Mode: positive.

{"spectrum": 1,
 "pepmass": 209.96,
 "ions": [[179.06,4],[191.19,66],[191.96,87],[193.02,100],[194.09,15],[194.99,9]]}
Likely inorganic or metal-containing ion. A better scan would help confirm this. Eluted at 10.1 min. Collision energy 35.

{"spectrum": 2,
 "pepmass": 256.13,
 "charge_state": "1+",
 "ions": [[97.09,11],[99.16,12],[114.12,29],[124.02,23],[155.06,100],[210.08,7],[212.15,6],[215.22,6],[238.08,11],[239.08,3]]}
Best ion formula, uncertain: C11H18N3O4+. This spectrum alone may not be enough to confirm it. Eluted at 8.0 min. Collision energy 35.

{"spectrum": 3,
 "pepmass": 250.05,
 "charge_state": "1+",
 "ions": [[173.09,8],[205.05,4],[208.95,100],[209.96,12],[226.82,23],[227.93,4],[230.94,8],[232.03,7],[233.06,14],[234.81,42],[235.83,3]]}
Likely inorganic or metal-containing ion. A better scan would help confirm this. Eluted at 10.5 min. Collision energy 35.

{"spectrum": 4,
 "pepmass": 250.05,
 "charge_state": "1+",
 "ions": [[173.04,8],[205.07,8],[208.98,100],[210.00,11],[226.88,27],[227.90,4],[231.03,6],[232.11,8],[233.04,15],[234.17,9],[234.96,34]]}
Likely inorganic or metal-containing ion. A better scan would help confirm this. Eluted at 9.2 min. Collision energy 35.

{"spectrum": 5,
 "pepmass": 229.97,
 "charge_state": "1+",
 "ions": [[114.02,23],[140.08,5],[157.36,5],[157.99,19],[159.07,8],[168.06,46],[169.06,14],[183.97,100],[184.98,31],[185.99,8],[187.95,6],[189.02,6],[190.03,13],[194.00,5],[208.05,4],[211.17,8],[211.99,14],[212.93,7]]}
Likely inorganic or metal-containing ion. A better scan would help confirm this. Eluted at 8.2 min. Collision energy 35.

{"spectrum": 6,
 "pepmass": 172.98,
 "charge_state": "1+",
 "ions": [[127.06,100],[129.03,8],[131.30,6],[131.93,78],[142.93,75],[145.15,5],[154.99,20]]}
Likely inorganic or metal-containing ion. A better scan would help confirm this. Eluted at 7.5 min. Collision energy 35.

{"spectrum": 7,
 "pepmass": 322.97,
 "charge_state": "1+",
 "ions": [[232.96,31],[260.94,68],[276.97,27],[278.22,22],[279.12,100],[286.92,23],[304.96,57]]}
Likely inorganic or metal-containing ion. A better scan would help confirm this. Eluted at 7.4 min. Collision energy 35.

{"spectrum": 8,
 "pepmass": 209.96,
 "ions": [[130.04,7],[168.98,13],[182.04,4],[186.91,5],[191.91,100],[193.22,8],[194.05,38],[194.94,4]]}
Likely inorganic or metal-containing ion. A better scan would help confirm this. Eluted at 9.0 min. Collision energy 35.

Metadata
Listed for the study as a whole: Physcomitrium patens, blank sample
Acquired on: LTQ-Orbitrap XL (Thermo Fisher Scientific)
Sample metadata: strain: Gransden; organism: Physcomitrium patens; tissue: gametophore; treatment: 14C treatment
Dataset: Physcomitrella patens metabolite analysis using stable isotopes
